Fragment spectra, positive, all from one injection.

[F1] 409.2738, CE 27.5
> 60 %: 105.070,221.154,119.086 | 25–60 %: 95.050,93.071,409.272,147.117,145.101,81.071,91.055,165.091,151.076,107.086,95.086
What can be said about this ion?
Ion C27H37O3+, likely [M+H]+ of C27H36O3; structure open. (p = 0.80).
Ranked candidates for C27H36O3 [M+H]+: Apo-10'-violaxanthal, CC(C=CC=O)=CC=CC=C(C)C=CC=C(C)C=CC12OC1(C)CC(O)CC2(C)C: 23% | CC(C=CC=O)=CC=CC=C(C)C=CC=C(C)C1C=C2C(C)(C)CC(O)CC2(C)O1 (in silico): 5% | CC(=O)CCCC(C)(C)C(=O)C=CC(C)=CC=CC(C)=CC=CC=C(C)C=CC=O: 3% | none of these: 69%

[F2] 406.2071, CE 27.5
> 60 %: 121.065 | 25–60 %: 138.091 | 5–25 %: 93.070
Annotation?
Low-mass fragments fit 138.091 C8H12NO+, 121.065 C8H9O+, 93.070 C7H9+. Formula candidates: C18H32NO9+ 0.84. Top candidate: [M+NH4]+ of C18H28O9. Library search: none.

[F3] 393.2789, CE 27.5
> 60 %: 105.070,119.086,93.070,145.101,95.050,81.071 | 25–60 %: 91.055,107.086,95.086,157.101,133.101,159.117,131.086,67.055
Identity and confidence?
Ion C27H37O2+, likely [M+H]+ of C27H36O2; structure open. (p = 0.74).
Ranked candidates for C27H36O2 [M+H]+: 3-hydroxy-10'-apo-alpha-carotenal, CC(C=CC=O)=CC=CC=C(C)C=CC=C(C)C=CC1C(C)=CC(O)CC1(C)C: 37% | none of these: 63%

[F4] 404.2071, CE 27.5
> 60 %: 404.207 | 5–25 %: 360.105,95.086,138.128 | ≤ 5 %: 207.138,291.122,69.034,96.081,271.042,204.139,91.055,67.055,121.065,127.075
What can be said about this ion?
Ion formula probably C22H30NO6+. (p = 0.80).
Ranked candidates for C22H29NO6 [M+H]+: Hydroxystemofoline, CCC(O)CC12C3CC4C5C(C)C(=C6OC(=O)C(C)=C6OC)OC5(O3)C1CCN42: 15% | none of these: 85%

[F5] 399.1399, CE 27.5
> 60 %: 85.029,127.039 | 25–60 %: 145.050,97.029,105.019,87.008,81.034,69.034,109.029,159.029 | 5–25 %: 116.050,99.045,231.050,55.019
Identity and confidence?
Likely N#CC(OC1OC(COC(=O)CC(=O)O)C(O)C(O)C1O)c1ccccc1 or a close isomer (C17H19NO9, [M+NH4]+). (p = 0.70).
Ranked candidates for C17H19NO9 [M+NH4]+: N#CC(OC1OC(COC(=O)CC(=O)O)C(O)C(O)C1O)c1ccccc1: 70% | none of these: 30%

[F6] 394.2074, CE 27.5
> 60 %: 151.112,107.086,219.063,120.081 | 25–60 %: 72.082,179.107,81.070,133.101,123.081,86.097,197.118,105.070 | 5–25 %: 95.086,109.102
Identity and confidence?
Ion formula probably C17H32NO9+. (p = 0.78).

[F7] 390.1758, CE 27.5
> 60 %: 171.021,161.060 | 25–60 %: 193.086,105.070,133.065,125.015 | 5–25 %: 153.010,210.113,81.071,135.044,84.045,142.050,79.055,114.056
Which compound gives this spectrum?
Mass differences fit C6H12O6 to 210.113. Ion formula C17H28NO9+; adduct and structure open. (p = 1.00).

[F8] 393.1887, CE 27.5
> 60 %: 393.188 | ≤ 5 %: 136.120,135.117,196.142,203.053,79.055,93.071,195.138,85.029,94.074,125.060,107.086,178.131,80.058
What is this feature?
Low-mass fragments fit 135.117 C10H15+, 125.060 C7H9O2+, 107.086 C8H11+. No formula scored well. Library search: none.

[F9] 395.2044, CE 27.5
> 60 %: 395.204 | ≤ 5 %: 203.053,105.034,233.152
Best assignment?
Mass differences fit C6H10O5 to 233.152. Ion C19H32NaO7+, likely [M+Na]+ of C19H32O7; structure open. (p = 0.72).
Ranked candidates for C19H32O7 [M+Na]+: CC(=O)CCC1=C(C)CC(OC2OC(CO)C(O)C(O)C2O)CC1(C)C: 28% | none of these: 72%

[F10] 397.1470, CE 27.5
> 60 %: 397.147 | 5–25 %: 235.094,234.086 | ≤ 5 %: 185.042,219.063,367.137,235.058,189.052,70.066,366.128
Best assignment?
Mass differences fit CH2O to 367.137, C6H10O5 to 235.094. [M+Na]+ of C17H26O9; a weak lead is Dihydrosyringin, COc1cc(CCCO)cc(OC)c1OC1OC(CO)C(O)C(O)C1O or something close to it. (p = 0.54).
Ranked candidates for C17H26O9 [M+Na]+: Dihydrosyringin, COc1cc(CCCO)cc(OC)c1OC1OC(CO)C(O)C(O)C1O: 54% | none of these: 46%

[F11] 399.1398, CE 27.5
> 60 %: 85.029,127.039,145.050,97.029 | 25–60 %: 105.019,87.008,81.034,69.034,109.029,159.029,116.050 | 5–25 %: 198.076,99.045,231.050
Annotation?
[M+NH4]+ of C17H19NO9; a weak lead is N#CC(OC1OC(COC(=O)CC(=O)O)C(O)C(O)C1O)c1ccccc1 or something close to it. (p = 0.69).
Ranked candidates for C17H19NO9 [M+NH4]+: N#CC(OC1OC(COC(=O)CC(=O)O)C(O)C(O)C1O)c1ccccc1: 69% | none of these: 31%

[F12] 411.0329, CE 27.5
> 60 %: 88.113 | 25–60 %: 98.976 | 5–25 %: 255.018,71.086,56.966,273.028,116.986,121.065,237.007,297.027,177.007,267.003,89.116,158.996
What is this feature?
Low-mass fragments fit 121.065 C8H9O+, 88.113 C5H14N+. No formula scored well. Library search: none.

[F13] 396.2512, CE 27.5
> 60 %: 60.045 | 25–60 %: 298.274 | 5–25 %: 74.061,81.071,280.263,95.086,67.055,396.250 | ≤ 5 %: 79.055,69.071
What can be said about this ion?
Mass differences fit H3PO4 to 298.274. A weak lead: SPBP 18:1;O3, C18H38NO6P, [M+H]+. (p = 0.52).

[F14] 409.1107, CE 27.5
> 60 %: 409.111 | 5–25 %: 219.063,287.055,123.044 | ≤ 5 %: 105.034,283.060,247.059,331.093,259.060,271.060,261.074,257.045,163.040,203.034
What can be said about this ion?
Ion C17H22NaO10+, likely [M+Na]+ of C17H22O10; structure open. (p = 0.76).

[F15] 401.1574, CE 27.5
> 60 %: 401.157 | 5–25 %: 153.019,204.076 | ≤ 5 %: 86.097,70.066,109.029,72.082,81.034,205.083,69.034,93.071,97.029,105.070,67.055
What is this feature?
Low-mass fragments fit 109.029 C6H5O2+, 105.070 C8H9+, 93.071 C7H9+. No formula scored well. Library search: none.

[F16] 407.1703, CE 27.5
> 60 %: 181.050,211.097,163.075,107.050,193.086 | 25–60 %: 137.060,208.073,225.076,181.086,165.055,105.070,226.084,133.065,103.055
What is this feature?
[M+H]+ of C21H26O8; a weak lead is COc1cc(CCCO)ccc1OC(CO)C(=O)c1cc(OC)c(O)c(OC)c1 or something close to it. (p = 0.51).
Ranked candidates for C21H26O8 [M+H]+: COc1cc(CCCO)ccc1OC(CO)C(=O)c1cc(OC)c(O)c(OC)c1: 26% | none of these: 74%

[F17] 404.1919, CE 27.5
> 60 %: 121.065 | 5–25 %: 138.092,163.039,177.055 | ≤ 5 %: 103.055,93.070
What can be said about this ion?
Low-mass fragments fit 138.092 C8H12NO+, 121.065 C8H9O+. No formula scored well. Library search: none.

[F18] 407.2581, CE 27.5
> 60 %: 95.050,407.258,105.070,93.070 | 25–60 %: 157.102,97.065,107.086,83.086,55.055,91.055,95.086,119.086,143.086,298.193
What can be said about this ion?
Ion formula probably C27H35O3+. (p = 0.81).

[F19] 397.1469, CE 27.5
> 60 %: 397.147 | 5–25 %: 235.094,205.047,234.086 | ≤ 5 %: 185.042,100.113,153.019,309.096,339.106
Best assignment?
Mass differences fit C6H10O5 to 235.094. [M+Na]+ of C17H26O9; a weak lead is Dihydrosyringin, COc1cc(CCCO)cc(OC)c1OC1OC(CO)C(O)C(O)C1O or something close to it. (p = 0.50).

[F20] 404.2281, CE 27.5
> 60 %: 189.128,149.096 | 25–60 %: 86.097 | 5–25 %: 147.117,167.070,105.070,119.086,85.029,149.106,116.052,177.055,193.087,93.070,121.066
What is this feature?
Ion formula probably C19H34NO8+. (p = 0.85).

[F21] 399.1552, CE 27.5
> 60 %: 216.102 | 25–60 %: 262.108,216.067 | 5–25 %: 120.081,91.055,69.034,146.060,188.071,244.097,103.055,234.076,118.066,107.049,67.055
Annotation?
Low-mass fragments fit 120.081 C8H10N+, 118.066 C8H8N+, 107.049 C7H7O+, 103.055 C8H7+, 91.055 C7H7+. No formula scored well. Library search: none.

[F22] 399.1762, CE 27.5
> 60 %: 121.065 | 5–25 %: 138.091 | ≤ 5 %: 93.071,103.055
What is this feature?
Low-mass fragments fit 138.091 C8H12NO+, 121.065 C8H9O+. Formula candidates: C18H27N2O8+ 0.50. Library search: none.

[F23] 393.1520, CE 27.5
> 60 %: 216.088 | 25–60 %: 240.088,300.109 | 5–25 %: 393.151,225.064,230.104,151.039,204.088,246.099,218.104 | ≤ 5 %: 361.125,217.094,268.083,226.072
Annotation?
[M+H]+ of C16H20N6O6; best candidate, uncertain: COC(=O)NC(C(=O)OC)C(O)Cc1c(C)nc2n(C)c3nc[nH]c3c(=O)n12. (p = 0.65).
Ranked candidates for C16H20N6O6 [M+H]+: COC(=O)NC(C(=O)OC)C(O)Cc1c(C)nc2n(C)c3nc[nH]c3c(=O)n12: 65% | COC(=O)NC(CC(O)c1c(C)nc2n(C)c3nc[nH]c3c(=O)n12)C(=O)OC (in silico): 3% | none of these: 32%

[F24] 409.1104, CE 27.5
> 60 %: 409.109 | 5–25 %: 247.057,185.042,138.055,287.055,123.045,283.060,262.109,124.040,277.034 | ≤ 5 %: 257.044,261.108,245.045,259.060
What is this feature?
Mass differences fit C6H10O5 to 247.057. Low-mass fragments fit 138.055 C7H8NO2+, 124.040 C6H6NO2+, 123.045 C7H7O2+. No formula scored well. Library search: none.

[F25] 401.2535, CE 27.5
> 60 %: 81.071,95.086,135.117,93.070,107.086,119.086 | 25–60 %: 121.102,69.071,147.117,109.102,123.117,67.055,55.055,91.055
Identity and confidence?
Low-mass fragments fit 135.117 C10H15+, 121.102 C9H13+, 119.086 C9H11+, 95.086 C7H11+, 93.070 C7H9+. No formula scored well. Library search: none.

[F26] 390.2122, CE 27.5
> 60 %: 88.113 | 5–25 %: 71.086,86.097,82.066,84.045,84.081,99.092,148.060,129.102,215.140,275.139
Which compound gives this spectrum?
Ion formula probably C18H32NO8+. (p = 0.78).

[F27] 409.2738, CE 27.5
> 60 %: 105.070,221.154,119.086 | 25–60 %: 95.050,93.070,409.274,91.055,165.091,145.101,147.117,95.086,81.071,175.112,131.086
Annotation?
Ion C27H37O3+, likely [M+H]+ of C27H36O3; structure open. Likely class: Prenol lipids. (p = 0.81).
Ranked candidates for C27H36O3 [M+H]+: Apo-10'-violaxanthal, CC(C=CC=O)=CC=CC=C(C)C=CC=C(C)C=CC12OC1(C)CC(O)CC2(C)C: 23% | CC(C=CC=O)=CC=CC=C(C)C=CC=C(C)C1C=C2C(C)(C)CC(O)CC2(C)O1 (in silico): 5% | CC(=O)CCCC(C)(C)C(=O)C=CC(C)=CC=CC(C)=CC=CC=C(C)C=CC=O: 3% | none of these: 69%

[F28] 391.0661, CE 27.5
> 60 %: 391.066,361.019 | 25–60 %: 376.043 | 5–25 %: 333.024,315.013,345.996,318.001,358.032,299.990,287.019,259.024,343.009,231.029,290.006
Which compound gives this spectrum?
Mass differences fit C5H8O4 to 259.024. Ion C18H15O10+, likely [M+H]+ of C18H14O10; structure open. (p = 0.97).
Ranked candidates for C18H14O10 [M+H]+: COc1c(OC)c2oc(=O)c3c(O)c(OC)c(OC)c4oc(=O)c(c1O)c2c43 (in silico): 7% | COc1c(OC)c2oc(=O)c3c(OC)c(O)c(O)c4oc(=O)c(c1OC)c2c43 (in silico): 3% | none of these: 90%

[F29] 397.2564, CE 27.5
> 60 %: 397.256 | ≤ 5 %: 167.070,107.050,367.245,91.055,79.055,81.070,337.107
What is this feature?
Low-mass fragments fit 107.050 C7H7O+, 81.070 C6H9+. No formula scored well. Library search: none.

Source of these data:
Study organism: Persicaria chinensis
Instrument: Q Exactive
Data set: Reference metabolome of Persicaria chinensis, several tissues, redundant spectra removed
